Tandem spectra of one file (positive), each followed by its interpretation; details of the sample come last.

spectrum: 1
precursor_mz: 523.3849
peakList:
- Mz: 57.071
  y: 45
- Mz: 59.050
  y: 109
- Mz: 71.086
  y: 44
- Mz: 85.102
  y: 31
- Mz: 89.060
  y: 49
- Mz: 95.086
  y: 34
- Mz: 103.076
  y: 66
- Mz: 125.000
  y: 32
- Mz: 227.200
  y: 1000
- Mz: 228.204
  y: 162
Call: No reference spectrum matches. No formula scored well. Low-mass fragments fit 103.076 C5H11O2+, 59.050 C3H7O+. RT 28.0 min.

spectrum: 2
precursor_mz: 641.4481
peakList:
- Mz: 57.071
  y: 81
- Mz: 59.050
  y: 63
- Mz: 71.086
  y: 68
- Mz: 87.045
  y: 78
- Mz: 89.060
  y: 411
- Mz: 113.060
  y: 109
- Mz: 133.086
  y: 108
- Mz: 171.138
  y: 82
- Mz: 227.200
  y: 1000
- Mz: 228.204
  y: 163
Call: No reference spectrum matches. No formula scored well. Low-mass fragments fit 113.060 C6H9O2+, 89.060 C4H9O2+, 87.045 C4H7O2+, 71.086 C5H11+, 59.050 C3H7O+, 57.071 C4H9+. RT 28.0 min.

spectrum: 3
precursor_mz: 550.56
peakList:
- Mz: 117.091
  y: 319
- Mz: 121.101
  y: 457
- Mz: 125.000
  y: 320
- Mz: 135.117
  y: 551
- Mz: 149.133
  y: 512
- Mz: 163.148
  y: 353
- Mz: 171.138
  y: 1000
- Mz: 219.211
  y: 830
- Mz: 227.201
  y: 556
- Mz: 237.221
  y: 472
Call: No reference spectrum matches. No formula scored well. Low-mass fragments fit 163.148 C12H19+, 149.133 C11H17+, 135.117 C10H15+, 121.101 C9H13+, 117.091 C6H13O2+. RT 27.9 min.

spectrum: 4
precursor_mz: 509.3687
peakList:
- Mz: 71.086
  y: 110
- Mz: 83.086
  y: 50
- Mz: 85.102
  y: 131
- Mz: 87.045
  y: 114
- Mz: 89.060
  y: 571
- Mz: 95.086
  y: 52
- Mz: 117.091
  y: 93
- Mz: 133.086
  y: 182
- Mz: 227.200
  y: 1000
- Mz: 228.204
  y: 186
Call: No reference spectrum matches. No formula scored well. Low-mass fragments fit 117.091 C6H13O2+, 95.086 C7H11+, 89.060 C4H9O2+, 87.045 C4H7O2+, 85.102 C6H13+, 83.086 C6H11+, 71.086 C5H11+. RT 28.0 min.

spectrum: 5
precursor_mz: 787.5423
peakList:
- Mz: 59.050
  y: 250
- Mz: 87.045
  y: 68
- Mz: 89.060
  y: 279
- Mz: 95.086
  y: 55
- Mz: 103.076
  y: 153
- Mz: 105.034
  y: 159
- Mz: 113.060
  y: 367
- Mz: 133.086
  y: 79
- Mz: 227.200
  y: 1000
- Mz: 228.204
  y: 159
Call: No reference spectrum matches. No formula scored well. Low-mass fragments fit 113.060 C6H9O2+, 103.076 C5H11O2+, 95.086 C7H11+, 89.060 C4H9O2+, 87.045 C4H7O2+, 59.050 C3H7O+. RT 28.1 min.

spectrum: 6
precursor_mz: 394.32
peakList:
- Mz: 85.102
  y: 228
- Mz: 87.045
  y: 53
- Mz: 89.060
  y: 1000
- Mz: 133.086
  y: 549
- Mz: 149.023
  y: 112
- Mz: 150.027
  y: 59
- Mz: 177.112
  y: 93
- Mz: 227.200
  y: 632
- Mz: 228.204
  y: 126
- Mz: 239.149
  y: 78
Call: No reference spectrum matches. No formula scored well. Low-mass fragments fit 89.060 C4H9O2+, 87.045 C4H7O2+, 85.102 C6H13+. RT 28.0 min.

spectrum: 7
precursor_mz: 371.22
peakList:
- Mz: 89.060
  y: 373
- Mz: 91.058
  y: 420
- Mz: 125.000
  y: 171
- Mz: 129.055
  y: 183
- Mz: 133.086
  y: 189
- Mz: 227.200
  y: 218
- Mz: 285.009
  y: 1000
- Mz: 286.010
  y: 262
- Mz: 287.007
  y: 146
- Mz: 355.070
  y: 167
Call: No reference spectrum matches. No formula scored well. Low-mass fragments fit 89.060 C4H9O2+. RT 28.1 min.

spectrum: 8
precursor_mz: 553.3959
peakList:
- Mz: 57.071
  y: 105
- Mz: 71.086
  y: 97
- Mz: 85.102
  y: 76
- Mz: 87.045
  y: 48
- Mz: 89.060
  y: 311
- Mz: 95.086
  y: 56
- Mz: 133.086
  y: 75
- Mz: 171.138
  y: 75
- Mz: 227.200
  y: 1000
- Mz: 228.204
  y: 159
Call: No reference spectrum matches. No formula scored well. Low-mass fragments fit 95.086 C7H11+, 89.060 C4H9O2+, 85.102 C6H13+, 71.086 C5H11+, 57.071 C4H9+. RT 28.0 min.

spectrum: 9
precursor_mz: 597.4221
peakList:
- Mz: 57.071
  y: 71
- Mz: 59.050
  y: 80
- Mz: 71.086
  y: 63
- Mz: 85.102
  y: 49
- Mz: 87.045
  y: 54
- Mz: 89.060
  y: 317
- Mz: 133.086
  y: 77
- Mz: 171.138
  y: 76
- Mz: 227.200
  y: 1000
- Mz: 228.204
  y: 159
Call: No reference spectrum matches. No formula scored well. Low-mass fragments fit 89.060 C4H9O2+, 87.045 C4H7O2+, 71.086 C5H11+, 59.050 C3H7O+, 57.071 C4H9+. RT 28.1 min.

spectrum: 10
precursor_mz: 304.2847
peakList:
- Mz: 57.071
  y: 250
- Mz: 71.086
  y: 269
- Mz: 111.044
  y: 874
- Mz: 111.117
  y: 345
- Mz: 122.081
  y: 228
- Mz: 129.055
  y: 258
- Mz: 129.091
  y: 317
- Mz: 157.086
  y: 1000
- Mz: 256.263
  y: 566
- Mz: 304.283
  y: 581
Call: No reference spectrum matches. No formula scored well. Low-mass fragments fit 122.081 C4H12NO3+, 71.086 C5H11+, 57.071 C4H9+. RT 28.1 min.

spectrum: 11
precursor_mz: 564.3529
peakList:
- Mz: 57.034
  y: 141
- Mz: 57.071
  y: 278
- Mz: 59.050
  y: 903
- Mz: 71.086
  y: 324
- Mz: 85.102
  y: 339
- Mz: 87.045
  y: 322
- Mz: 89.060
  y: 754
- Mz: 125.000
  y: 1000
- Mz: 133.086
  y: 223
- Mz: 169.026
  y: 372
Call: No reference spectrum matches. No formula scored well. Low-mass fragments fit 89.060 C4H9O2+, 87.045 C4H7O2+, 85.102 C6H13+, 71.086 C5H11+, 59.050 C3H7O+, 57.071 C4H9+, 57.034 C3H5O+. RT 28.1 min.

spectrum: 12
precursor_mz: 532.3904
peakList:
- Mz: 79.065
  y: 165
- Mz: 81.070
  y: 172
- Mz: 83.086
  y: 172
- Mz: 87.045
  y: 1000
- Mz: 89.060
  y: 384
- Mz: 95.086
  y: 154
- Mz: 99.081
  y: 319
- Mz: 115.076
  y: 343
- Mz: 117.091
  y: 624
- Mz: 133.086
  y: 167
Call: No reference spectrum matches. No formula scored well. Low-mass fragments fit 117.091 C6H13O2+, 115.076 C6H11O2+, 99.081 C6H11O+, 95.086 C7H11+, 89.060 C4H9O2+, 87.045 C4H7O2+, 83.086 C6H11+, 81.070 C6H9+. RT 28.1 min.

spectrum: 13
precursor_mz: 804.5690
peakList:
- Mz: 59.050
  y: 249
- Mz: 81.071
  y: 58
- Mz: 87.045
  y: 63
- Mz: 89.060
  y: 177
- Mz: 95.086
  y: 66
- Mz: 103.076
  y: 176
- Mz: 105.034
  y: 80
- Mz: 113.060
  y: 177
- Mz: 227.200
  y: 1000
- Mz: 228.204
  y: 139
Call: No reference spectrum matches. No formula scored well. Low-mass fragments fit 113.060 C6H9O2+, 103.076 C5H11O2+, 95.086 C7H11+, 89.060 C4H9O2+, 87.045 C4H7O2+, 81.071 C6H9+, 59.050 C3H7O+. RT 28.0 min.

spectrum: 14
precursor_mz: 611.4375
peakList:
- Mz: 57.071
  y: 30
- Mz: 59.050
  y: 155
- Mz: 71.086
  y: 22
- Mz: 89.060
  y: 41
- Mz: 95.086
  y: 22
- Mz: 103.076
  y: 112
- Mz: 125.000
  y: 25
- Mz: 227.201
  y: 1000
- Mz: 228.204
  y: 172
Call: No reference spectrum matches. No formula scored well. Low-mass fragments fit 103.076 C5H11O2+, 59.050 C3H7O+. RT 28.0 min.

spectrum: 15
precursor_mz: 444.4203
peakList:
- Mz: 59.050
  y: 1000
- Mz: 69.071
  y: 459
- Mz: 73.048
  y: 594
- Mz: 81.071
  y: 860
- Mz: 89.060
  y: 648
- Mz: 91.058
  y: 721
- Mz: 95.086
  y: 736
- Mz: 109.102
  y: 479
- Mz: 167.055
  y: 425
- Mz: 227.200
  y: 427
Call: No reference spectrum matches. No formula scored well. Low-mass fragments fit 109.102 C8H13+, 95.086 C7H11+, 89.060 C4H9O2+, 81.071 C6H9+, 69.071 C5H9+, 59.050 C3H7O+. RT 28.0 min.

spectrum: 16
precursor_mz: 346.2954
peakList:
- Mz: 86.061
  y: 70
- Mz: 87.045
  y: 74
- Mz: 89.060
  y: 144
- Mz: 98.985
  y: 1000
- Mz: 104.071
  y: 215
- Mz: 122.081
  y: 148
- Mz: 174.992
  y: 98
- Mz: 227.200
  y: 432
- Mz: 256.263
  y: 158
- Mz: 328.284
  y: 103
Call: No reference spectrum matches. No formula scored well. Low-mass fragments fit 122.081 C4H12NO3+, 104.071 C4H10NO2+, 89.060 C4H9O2+, 87.045 C4H7O2+, 86.061 C4H8NO+. RT 27.9 min.

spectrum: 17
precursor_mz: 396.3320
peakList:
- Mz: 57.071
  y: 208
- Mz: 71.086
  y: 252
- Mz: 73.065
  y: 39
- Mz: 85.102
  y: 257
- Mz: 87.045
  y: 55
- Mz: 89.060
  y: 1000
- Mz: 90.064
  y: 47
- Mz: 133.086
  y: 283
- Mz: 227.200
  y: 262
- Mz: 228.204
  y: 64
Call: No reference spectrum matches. No formula scored well. Low-mass fragments fit 89.060 C4H9O2+, 87.045 C4H7O2+, 85.102 C6H13+, 71.086 C5H11+, 57.071 C4H9+. RT 28.0 min.

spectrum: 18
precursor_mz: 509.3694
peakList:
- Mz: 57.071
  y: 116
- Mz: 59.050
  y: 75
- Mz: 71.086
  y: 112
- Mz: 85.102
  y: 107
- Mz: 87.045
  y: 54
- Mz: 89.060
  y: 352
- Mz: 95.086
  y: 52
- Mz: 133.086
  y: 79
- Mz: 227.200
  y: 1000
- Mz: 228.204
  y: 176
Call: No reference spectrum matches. No formula scored well. Low-mass fragments fit 95.086 C7H11+, 89.060 C4H9O2+, 87.045 C4H7O2+, 85.102 C6H13+, 71.086 C5H11+, 59.050 C3H7O+, 57.071 C4H9+. RT 28.0 min.

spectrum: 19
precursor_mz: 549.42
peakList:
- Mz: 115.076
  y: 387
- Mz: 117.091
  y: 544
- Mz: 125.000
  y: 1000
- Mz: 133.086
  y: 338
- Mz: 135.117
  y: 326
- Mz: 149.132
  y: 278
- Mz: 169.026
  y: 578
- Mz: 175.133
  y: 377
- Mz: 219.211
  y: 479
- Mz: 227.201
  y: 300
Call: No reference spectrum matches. No formula scored well. Low-mass fragments fit 149.132 C11H17+, 135.117 C10H15+, 117.091 C6H13O2+, 115.076 C6H11O2+. RT 27.9 min.

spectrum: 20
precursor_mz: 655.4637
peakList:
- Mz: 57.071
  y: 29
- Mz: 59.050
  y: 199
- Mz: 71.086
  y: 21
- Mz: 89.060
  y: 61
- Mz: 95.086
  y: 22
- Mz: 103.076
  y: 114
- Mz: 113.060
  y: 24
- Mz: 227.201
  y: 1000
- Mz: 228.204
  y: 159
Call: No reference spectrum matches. No formula scored well. Low-mass fragments fit 103.076 C5H11O2+, 89.060 C4H9O2+, 59.050 C3H7O+. RT 28.0 min.

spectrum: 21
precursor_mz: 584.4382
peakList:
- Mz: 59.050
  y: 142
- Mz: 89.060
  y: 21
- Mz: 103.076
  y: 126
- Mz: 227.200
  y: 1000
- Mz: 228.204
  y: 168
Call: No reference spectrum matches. No formula scored well. Low-mass fragments fit 103.076 C5H11O2+, 59.050 C3H7O+. RT 28.1 min.

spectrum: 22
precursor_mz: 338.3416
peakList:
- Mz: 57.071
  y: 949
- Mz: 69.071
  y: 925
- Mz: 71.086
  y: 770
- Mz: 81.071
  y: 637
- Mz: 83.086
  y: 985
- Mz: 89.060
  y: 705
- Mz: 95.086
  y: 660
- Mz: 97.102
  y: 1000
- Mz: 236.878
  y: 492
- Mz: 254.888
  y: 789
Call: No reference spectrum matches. No formula scored well. Low-mass fragments fit 97.102 C7H13+, 95.086 C7H11+, 89.060 C4H9O2+, 83.086 C6H11+, 81.071 C6H9+, 71.086 C5H11+, 69.071 C5H9+, 57.071 C4H9+. RT 28.0 min.

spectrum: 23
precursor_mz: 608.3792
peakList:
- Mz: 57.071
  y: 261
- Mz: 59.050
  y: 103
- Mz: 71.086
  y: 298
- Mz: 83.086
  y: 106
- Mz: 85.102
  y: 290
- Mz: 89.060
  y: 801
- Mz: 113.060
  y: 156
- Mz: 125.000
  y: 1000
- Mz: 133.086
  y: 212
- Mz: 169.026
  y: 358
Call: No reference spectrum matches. No formula scored well. Low-mass fragments fit 113.060 C6H9O2+, 89.060 C4H9O2+, 85.102 C6H13+, 83.086 C6H11+, 71.086 C5H11+, 59.050 C3H7O+, 57.071 C4H9+. RT 28.1 min.

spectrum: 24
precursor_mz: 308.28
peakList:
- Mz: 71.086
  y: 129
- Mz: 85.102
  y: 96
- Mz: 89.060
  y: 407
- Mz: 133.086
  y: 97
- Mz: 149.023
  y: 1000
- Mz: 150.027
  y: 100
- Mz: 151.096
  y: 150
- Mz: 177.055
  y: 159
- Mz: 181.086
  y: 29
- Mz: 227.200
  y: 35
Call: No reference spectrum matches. No formula scored well. Low-mass fragments fit 89.060 C4H9O2+, 85.102 C6H13+, 71.086 C5H11+. RT 28.1 min.

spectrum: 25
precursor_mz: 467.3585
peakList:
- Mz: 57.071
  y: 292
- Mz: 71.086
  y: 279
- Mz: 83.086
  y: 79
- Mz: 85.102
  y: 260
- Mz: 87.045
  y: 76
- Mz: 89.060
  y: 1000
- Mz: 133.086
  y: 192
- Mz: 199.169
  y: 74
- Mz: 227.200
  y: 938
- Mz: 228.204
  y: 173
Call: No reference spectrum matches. No formula scored well. Low-mass fragments fit 89.060 C4H9O2+, 87.045 C4H7O2+, 85.102 C6H13+, 83.086 C6H11+, 71.086 C5H11+, 57.071 C4H9+. RT 28.1 min.

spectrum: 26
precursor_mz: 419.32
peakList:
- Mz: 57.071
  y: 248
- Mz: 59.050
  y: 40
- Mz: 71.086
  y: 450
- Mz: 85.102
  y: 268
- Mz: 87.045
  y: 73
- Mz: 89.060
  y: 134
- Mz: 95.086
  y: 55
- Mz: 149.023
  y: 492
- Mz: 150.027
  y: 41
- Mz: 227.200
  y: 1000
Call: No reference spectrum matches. No formula scored well. Low-mass fragments fit 95.086 C7H11+, 89.060 C4H9O2+, 87.045 C4H7O2+, 85.102 C6H13+, 71.086 C5H11+, 57.071 C4H9+. RT 28.0 min.

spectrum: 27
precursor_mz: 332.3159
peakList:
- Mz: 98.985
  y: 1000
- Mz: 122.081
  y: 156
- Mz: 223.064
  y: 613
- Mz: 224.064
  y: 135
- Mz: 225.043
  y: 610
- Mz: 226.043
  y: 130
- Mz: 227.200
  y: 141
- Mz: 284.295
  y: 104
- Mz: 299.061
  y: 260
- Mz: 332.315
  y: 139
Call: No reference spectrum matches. No formula scored well. Low-mass fragments fit 122.081 C4H12NO3+. RT 28.0 min.

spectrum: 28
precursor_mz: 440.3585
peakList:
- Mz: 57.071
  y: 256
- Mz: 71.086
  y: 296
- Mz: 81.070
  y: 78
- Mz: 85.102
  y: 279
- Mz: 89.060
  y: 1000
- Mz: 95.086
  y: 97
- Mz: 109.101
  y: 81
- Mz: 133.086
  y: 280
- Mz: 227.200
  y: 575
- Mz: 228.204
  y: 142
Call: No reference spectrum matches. No formula scored well. Low-mass fragments fit 109.101 C8H13+, 95.086 C7H11+, 89.060 C4H9O2+, 85.102 C6H13+, 81.070 C6H9+, 71.086 C5H11+, 57.071 C4H9+. RT 28.0 min.

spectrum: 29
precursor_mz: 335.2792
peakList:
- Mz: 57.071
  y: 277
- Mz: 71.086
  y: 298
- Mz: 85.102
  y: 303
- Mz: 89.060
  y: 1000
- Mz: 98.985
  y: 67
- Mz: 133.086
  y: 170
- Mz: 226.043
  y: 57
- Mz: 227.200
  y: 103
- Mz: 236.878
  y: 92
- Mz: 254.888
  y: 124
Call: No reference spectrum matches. No formula scored well. Low-mass fragments fit 89.060 C4H9O2+, 85.102 C6H13+, 71.086 C5H11+, 57.071 C4H9+. RT 28.1 min.

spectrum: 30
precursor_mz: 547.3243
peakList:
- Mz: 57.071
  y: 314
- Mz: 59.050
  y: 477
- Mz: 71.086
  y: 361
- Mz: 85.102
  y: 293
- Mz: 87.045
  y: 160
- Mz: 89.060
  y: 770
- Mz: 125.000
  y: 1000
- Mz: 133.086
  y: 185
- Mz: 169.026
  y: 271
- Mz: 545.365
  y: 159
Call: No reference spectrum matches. No formula scored well. Low-mass fragments fit 89.060 C4H9O2+, 87.045 C4H7O2+, 85.102 C6H13+, 71.086 C5H11+, 59.050 C3H7O+, 57.071 C4H9+. RT 28.0 min.

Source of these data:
Sample origin: Theonella swinhoei
Instrument: Q Exactive
Preparation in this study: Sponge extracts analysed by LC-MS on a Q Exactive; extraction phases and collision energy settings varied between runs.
Title: Theonella swinhoei (white chemotype)
